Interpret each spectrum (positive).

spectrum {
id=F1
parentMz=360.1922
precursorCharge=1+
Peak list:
70.065 10000 = C4H8N+ | 71.069 367 | 72.081 313 | 86.096 1248 = C5H12N+ | 98.060 303
104.053 165 | 116.071 1483 = C5H10NO2+ | 120.081 3201 = C8H10N+ | 121.084 284 | 169.134 194
200.140 414 = C9H18N3O2+ | 201.124 286 | 213.124 4397 = C10H17N2O3+ | 214.127 510 | 215.139 331
217.133 2883 = C13H17N2O+ | 218.137 410 | 229.155 353 | 245.128 2111 = C14H17N2O2+ | 246.132 292
263.139 739 = C14H19N2O3+ | 360.193 396 = C19H26N3O4+ (precursor)
}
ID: Likely Phe-Pro-Pro, NC(Cc1ccccc1)C(=O)N1CCCC1C(=O)N1CCCC1C(=O)O or a close isomer (C19H25N3O4, [M+H]+). Eluted at 2.5 min.
Possible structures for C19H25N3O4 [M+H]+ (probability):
  Phe-Pro-Pro, NC(Cc1ccccc1)C(=O)N1CCCC1C(=O)N1CCCC1C(=O)O, p=0.74
  other, p=0.26

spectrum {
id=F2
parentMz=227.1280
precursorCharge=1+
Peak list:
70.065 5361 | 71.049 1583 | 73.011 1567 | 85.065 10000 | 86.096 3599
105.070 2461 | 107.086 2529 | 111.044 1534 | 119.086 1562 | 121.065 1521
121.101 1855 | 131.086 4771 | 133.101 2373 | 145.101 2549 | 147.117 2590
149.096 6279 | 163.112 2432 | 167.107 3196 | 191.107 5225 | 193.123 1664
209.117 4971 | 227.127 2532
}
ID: Mass differences fit H2O to 209.117, 2 H2O to 191.107, C2H4O2 to 167.107, CH2O2 + H2O to 163.112. Small ions: 163.112 C11H15O+, 149.096 C10H13O+, 147.117 C11H15+, 133.101 C10H13+, 121.101 C9H13+, 121.065 C8H9O+, 119.086 C9H11+, 111.044 C6H7O2+, 107.086 C8H11+, 105.070 C8H9+, 86.096 C5H12N+, 85.065 C5H9O+, 71.049 C4H7O+, 70.065 C4H8N+. Eluted at 2.5 min.

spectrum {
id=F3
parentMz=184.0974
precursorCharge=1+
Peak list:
81.070 630 = C6H9+ | 84.960 1799 | 95.086 838 = C7H11+ | 96.081 639 = C6H10N+ | 109.065 671 = C7H9O+
110.060 1890 = C6H8NO+ | 113.964 1858 | 114.128 1951 | 114.957 721 | 114.968 630
117.980 839 | 121.101 914 | 122.097 745 = C8H12N+ | 123.081 1079 = C8H11O+ | 124.076 10000 = C7H10NO+
125.079 690 | 138.092 5356 = C8H12NO+ | 139.076 822 = C8H11O2+ | 139.112 643 | 166.086 3643 = C9H12NO2+
168.102 935 | 184.097 8286 = C9H14NO3+ (precursor)
}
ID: C9H14NO3+; most likely C9H13NO3 as [M+H]+. No structure assigned. Eluted at 2.4 min.
Possible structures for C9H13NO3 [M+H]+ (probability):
  CC1(C)OC(=O)C2C(=O)NCCC21, p=0.07
  O=C(O)CC12CCCN1C(=O)CC2 (in silico), p=0.04
  other, p=0.89

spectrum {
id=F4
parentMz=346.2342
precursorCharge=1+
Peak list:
56.050 230 | 70.065 499 = C4H8N+ | 72.081 388 | 74.060 692 = C3H8NO+ | 84.045 313
84.081 249 | 86.096 2683 = C5H12N+ | 87.100 130 | 101.071 1493 = C4H9N2O+ | 116.071 204
120.081 255 | 132.102 259 | 136.076 124 | 142.123 496 = C8H16NO+ | 143.118 704 = C7H15N2O+
169.134 132 | 187.144 10000 = C9H19N2O2+ | 188.148 1155 | 215.139 2255 = C10H19N2O3+ | 216.142 292
245.186 144 | 275.091 179
}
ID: Tentatively Thr-Leu-Ile, CCC(C)C(NC(=O)C(CC(C)C)NC(=O)C(N)C(C)O)C(=O)O or a related isomer (C16H31N3O5, [M+H]+). Likely class: Polypeptides. Eluted at 2.5 min.
Possible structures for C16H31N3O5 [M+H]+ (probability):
  Thr-Ile-Ile, CCC(C)C(NC(=O)C(NC(=O)C(N)C(C)O)C(C)CC)C(=O)O, p=0.13
  Thr-Ile-Leu, CCC(C)C(NC(=O)C(N)C(C)O)C(=O)NC(CC(C)C)C(=O)O, p=0.07
  Thr-Leu-Ile, CCC(C)C(NC(=O)C(CC(C)C)NC(=O)C(N)C(C)O)C(=O)O, p=0.05
  other, p=0.75

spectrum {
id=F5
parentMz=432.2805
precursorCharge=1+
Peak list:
70.065 583 | 72.081 282 | 84.081 143 | 86.096 708 | 87.044 541 = C4H7O2+
89.060 10000 = C4H9O2+ from *CCOCCO | 90.063 460 | 107.070 149 | 120.081 144 | 131.071 141
133.086 5659 = C6H13O3+ from *CCOCCOCCO | 134.090 425 | 159.092 148 | 177.112 1158 = C8H17O4+ from *CCOCCOCCOCCO | 178.116 127
181.097 162 | 188.071 306 | 189.074 136 | 205.097 135 | 221.138 237
415.254 720 = C18H39O10+ | 416.257 141
}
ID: Likely Nonaethylene glycol, OCCOCCOCCOCCOCCOCCOCCOCCOCCO (C18H38O10, [M+NH4]+). Eluted at 2.5 min.
Possible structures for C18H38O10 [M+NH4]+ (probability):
  Nonaethylene glycol, OCCOCCOCCOCCOCCOCCOCCOCCOCCO, p=0.86
  other, p=0.14

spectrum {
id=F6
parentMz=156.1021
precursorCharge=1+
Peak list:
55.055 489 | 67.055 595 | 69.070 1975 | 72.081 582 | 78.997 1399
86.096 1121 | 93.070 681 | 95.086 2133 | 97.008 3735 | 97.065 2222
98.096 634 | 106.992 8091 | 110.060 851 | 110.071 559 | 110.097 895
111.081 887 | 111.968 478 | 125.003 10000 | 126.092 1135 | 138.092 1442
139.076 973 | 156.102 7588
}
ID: C8H14NO2+; most likely C8H13NO2 as [M+H]+. No structure assigned. Much of the strong signal is not assigned to this ion. Eluted at 2.5 min.

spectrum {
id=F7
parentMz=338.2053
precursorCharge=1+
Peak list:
70.065 4460 = C4H8N+ | 72.081 1727 = C4H10N+ | 81.034 793 = C5H5O+ | 84.045 1030 = C4H6NO+ | 84.081 1509 = C5H10N+
86.096 5000 = C5H12N+ | 116.071 1483 = C5H10NO2+ | 120.081 2197 = C8H10N+ | 124.076 677 = C7H10NO+ | 129.103 651 = C6H13N2O+
132.102 3347 = C6H14NO2+ | 137.060 805 = C8H9O2+ | 138.092 811 = C8H12NO+ | 154.084 1467 = C6H13NNaO2+ | 164.069 645 = C7H11NNaO2+
166.086 929 = C9H12NO2+ | 177.055 811 = C10H9O3+ | 181.097 2457 = C9H13N2O2+ | 192.066 729 | 209.092 2267
225.121 4609 = C9H18N2NaO3+ | 338.205 10000 = C15H29N3NaO4+ (precursor)
}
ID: C15H29N3NaO4+; most likely C15H29N3O4 as [M+Na]+. No structure assigned. Eluted at 2.5 min.

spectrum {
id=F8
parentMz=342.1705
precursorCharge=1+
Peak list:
58.066 8071 = C3H8N+ | 70.065 6714 = C4H8N+ | 72.081 3599 = C4H10N+ | 84.045 1235 = C4H6NO+ | 84.081 1367 = C5H10N+
86.097 9941 = C5H12N+ | 116.071 10000 = C5H10NO2+ | 120.081 1002 = C8H10N+ | 155.045 1207 | 163.039 1165 = C9H7O3+
185.092 1005 | 199.181 3958 | 227.175 956 | 237.092 972 = C16H13O2+ | 240.134 1191
265.086 4087 = C17H13O3+ | 266.090 914 | 283.060 2108 | 297.112 4810 = C18H17O4+ | 298.115 1191
299.128 941 = C18H19O4+ | 342.170 9453 = C20H24NO4+ (precursor)
}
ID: The ion is C20H24NO4+. Eluted at 2.5 min.
Possible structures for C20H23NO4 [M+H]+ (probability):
  Magnoflorine, COc1cc2c3c(c1[O-])-c1c(ccc(OC)c1O)CC3[N+](C)(C)CC2, p=0.30
  other, p=0.70

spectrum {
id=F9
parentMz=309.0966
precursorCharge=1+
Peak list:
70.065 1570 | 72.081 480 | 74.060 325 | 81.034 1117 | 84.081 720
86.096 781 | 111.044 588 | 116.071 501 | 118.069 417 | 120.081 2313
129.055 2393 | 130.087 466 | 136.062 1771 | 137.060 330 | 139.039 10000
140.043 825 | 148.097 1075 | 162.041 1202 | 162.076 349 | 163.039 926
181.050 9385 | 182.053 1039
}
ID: Small ions: 162.041 C6H4N5O+, 148.097 C6H14NO3+, 139.039 C7H7O3+, 136.062 C5H6N5+, 129.055 C6H9O3+, 120.081 C8H10N+, 116.071 C5H10NO2+, 111.044 C6H7O2+, 86.096 C5H12N+, 84.081 C5H10N+, 81.034 C5H5O+, 70.065 C4H8N+. Eluted at 2.4 min.

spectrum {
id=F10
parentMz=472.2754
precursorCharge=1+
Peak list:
69.034 1443 = C4H5O+ | 70.065 5718 | 72.081 3608 | 83.049 1439 = C5H7O+ | 84.081 1487
86.097 10000 | 87.044 3745 = C4H7O2+ | 89.060 6636 = C4H9O2+ | 99.044 2374 = C5H7O2+ | 101.071 725
111.044 1884 = C6H7O2+ | 116.071 768 | 120.081 907 | 125.060 931 = C7H9O2+ | 129.102 1364
133.086 3630 = C6H13O3+ | 136.076 720 | 155.070 1637 = C8H11O3+ | 199.181 1908 | 215.139 936
229.155 1598 | 455.249 1422 = C20H39O11+
}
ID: The ion is C20H42NO11+. A better scan would help confirm this. Eluted at 2.5 min.

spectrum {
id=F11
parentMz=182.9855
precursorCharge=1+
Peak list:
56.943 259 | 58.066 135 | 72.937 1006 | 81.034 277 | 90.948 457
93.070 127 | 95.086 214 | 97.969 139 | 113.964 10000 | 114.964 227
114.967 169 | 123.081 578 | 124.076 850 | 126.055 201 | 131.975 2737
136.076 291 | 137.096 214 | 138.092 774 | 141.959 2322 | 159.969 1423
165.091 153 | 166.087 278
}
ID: Likely inorganic or metal-containing ion. Eluted at 2.5 min.

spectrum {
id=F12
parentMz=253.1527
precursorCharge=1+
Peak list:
70.065 562 = C4H8N+ | 81.070 931 = C6H9+ | 95.086 1875 = C7H11+ | 107.086 904 = C8H11+ | 109.101 1592 = C8H13+
119.086 671 = C9H11+ | 123.117 397 = C9H15+ | 133.101 427 = C10H13+ | 135.117 461 = C10H15+ | 140.068 1182 = C5H11NNaO2+
154.084 1046 = C6H13NNaO2+ | 173.133 433 | 175.148 631 | 189.164 362 | 191.143 577
207.113 347 | 217.159 620 | 223.169 1170 | 225.123 595 | 235.108 370
235.169 1880 | 253.152 10000 = C11H22N2NaO3+ (precursor)
}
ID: C11H22N2NaO3+; most likely C11H22N2O3 as [M+Na]+. No structure assigned. Another ion of the same compound would help confirm this. Eluted at 2.5 min.

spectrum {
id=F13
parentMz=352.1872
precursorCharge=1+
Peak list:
70.065 1472 = C4H8N+ | 72.081 2927 = C4H10N+ | 84.081 1013 = C5H10N+ | 86.096 1809 = C5H12N+ | 98.096 1760 = C6H12N+
120.081 2734 = C8H10N+ | 130.065 2520 = C9H8N+ | 136.076 1693 = C8H10NO+ | 150.055 4065 = C8H8NO2+ | 152.071 3325 = C8H10NO2+
159.113 10000 = C7H15N2O2+ | 163.086 1285 = C9H11N2O+ | 166.086 2120 = C9H12NO2+ | 170.081 988 = C8H12NO3+ | 187.108 1740 = C8H15N2O3+
194.082 1185 = C10H12NO3+ | 225.087 2115 = C10H13N2O4+ | 239.136 1788 | 275.117 1364 | 281.128 2983 = C17H17N2O2+
292.144 1188 | 293.128 1153
}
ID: Tentatively Ser-Val-Phe, CC(C)C(NC(=O)C(N)CO)C(=O)NC(Cc1ccccc1)C(=O)O or a related isomer (C17H25N3O5, [M+H]+). Eluted at 2.5 min.
Possible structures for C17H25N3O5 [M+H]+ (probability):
  Val-Ser-Phe, CC(C)C(N)C(=O)NC(CO)C(=O)NC(Cc1ccccc1)C(=O)O, p=0.15
  Ser-Val-Phe, CC(C)C(NC(=O)C(N)CO)C(=O)NC(Cc1ccccc1)C(=O)O, p=0.06
  other, p=0.79

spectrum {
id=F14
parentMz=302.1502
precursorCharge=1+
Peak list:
70.065 3210 = C4H8N+ | 72.081 603 = C4H10N+ | 75.056 803 = C2H7N2O+ | 86.096 10000 = C5H12N+ | 114.055 1415 = C5H8NO2+
116.071 1414 = C5H10NO2+ | 130.065 634 = C9H8N+ | 132.081 1105 = C9H10N+ | 132.102 1364 = C6H14NO2+ | 136.076 981 = C8H10NO+
142.123 611 = C8H16NO+ | 143.118 6167 = C7H15N2O+ | 144.081 1045 = C10H10N+ | 159.092 5991 = C10H11N2+ | 160.095 528
170.060 1434 = C11H8NO+ | 171.113 1718 = C8H15N2O2+ | 189.124 798 | 257.129 546 = C15H17N2O2+ | 285.123 2932 = C16H17N2O3+
286.127 637 | 302.153 643 = C16H20N3O3+ (precursor)
}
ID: Likely trp-pro, NC(Cc1c[nH]c2ccccc12)C(=O)N1CCCC1C(=O)O or a close isomer (C16H19N3O3, [M+H]+). Eluted at 2.5 min.
Possible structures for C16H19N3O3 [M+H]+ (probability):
  trp-pro, NC(Cc1c[nH]c2ccccc12)C(=O)N1CCCC1C(=O)O, p=0.79
  other, p=0.21

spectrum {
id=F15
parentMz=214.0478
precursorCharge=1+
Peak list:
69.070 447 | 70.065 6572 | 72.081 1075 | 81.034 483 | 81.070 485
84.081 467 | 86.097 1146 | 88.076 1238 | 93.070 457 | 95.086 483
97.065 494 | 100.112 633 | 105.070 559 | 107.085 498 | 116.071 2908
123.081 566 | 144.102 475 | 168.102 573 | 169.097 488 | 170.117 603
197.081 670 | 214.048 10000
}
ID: Tentative composition C10H9NNaO3+. The call may need more than this one scan. Eluted at 2.4 min.
